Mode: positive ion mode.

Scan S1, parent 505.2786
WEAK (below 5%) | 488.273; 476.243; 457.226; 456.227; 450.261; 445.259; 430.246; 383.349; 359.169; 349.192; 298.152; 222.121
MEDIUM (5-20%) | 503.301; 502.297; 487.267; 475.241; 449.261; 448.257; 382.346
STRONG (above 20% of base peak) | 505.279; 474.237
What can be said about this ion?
Mass differences fit H2O to 487.267, CH5N to 474.237. Formula: undetermined. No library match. Observed at 264 s.

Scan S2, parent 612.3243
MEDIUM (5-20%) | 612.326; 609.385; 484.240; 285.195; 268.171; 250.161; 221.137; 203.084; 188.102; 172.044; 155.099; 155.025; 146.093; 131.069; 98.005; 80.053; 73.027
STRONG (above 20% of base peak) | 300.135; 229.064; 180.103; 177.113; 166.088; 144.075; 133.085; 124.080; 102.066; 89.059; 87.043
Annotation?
Low-mass fragments fit 89.059 C4H9O2+, 87.043 C4H7O2+, 73.027 C3H5O2+. Possible markers: 89.059 (polyethylene glycol unit). Formula: undetermined. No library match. Observed at 294 s.

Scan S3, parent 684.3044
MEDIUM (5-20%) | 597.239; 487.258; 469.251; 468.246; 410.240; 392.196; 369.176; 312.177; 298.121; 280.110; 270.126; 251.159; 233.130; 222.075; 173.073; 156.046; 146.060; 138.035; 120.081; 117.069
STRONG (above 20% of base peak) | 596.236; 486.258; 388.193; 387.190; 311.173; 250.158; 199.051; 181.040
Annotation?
Low-mass fragments fit 120.081 C8H10N+, 117.069 C9H9+. Formula: undetermined. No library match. Observed at 282 s.

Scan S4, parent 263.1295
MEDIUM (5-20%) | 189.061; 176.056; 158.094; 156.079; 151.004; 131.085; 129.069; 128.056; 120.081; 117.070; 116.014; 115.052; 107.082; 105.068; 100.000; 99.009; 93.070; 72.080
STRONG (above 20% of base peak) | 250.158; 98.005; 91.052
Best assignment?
Mass differences fit C6H10O4 to 117.070. Low-mass fragments fit 156.079 C11H10N+, 131.085 C10H11+, 129.069 C10H9+, 120.081 C8H10N+, 93.070 C7H9+, 72.080 C4H10N+. Possible markers: 120.081 (phenylalanine immonium). Formula: undetermined. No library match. Observed at 290 s.

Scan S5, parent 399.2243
MEDIUM (5-20%) | 274.138; 273.129; 250.126; 243.117; 242.125; 234.112 [C13H16NO3+]; 233.150 [C15H21O2+]; 231.122; 227.102 [C10H15N2O4+]; 223.127; 222.112 [C12H16NO3+]; 203.140 [C14H19O+]; 199.108; 187.108; 166.082; 161.090 [C6H13N2O3+]; 150.091 [C9H12NO+]; 147.117; 145.098; 108.077; 107.048 [C7H7O+]; 105.068 [C8H9+]
STRONG (above 20% of base peak) | 282.132; 264.118; 252.123 [C13H18NO4+]; 241.120 [C16H17O2+]; 229.120 [C15H17O2+]; 168.100 [C9H14NO2+]
Which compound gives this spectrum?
Likely formula C23H30N2O4 ([M+H]+, ion C23H31N2O4+). A better scan would help confirm this. Confidence 0.72. Observed at 272 s.

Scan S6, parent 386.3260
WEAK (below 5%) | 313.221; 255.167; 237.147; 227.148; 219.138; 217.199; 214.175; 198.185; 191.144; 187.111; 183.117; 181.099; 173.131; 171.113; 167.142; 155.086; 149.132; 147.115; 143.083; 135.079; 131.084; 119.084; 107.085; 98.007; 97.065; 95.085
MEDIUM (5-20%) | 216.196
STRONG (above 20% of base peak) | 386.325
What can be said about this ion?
Tentative composition C22H44NO4+. Observed at 266 s.

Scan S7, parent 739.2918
MEDIUM (5-20%) | 410.240; 383.119; 382.192; 347.159; 311.172; 285.195; 268.166; 251.161; 217.120; 197.036; 169.078 [C8H13N2S+]; 154.030 [C7H8NOS+]; 131.080 [C5H11N2O2+]; 98.005 [C4H4NS+]
STRONG (above 20% of base peak) | 525.249; 481.261; 427.186; 426.182; 365.167; 316.186; 314.114; 288.191; 286.119; 250.157; 215.048; 191.137 [C8H19N2O3+]; 189.067; 180.101 [C10H14NO2+]
Best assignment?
Tentative composition C36H47N6O7S2+. Class: Carboxylic acids and derivatives. Confidence 0.59. Observed at 284 s.
Chance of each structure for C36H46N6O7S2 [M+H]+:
CC(C)C(NC(=O)NCc1csc(C(C)(C)OO)n1)C(=O)NC(Cc1ccccc1)CC(O)C(Cc1ccccc1)NC(=O)OCc1cncs1 (in silico), p=0.11
CC(CO)c1nc(CN(O)C(=O)NC(C(=O)NC(Cc2ccccc2)CC(O)C(Cc2ccccc2)NC(=O)OCc2cncs2)C(C)C)cs1 (in silico), p=0.04
none of these, p=0.85

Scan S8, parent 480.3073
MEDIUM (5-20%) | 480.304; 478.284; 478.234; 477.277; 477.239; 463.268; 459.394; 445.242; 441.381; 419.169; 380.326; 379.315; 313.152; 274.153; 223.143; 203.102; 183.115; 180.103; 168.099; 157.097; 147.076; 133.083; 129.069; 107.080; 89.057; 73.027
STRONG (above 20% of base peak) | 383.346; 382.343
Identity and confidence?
The ion is C23H47NO7P+. A better scan would help confirm this. Much of the strong signal is not assigned to this ion. Observed at 271 s.

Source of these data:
Organism or sample type: Homo sapiens
MS platform: maXis
Preparation in this study: Feces extracted in 50% MeOH with sulfamethazine, diluted 10x, C18 reversed-phase UHPLC on a Bruker maXis Impact QTOF.
This injection: clinical group: HIV infection with opioid and methamphetamine addiction; material: feces; extract: 50% methanol; treatment: no buffer; method: C18 RP-UHPLC, Bruker maXis Impact
Dataset: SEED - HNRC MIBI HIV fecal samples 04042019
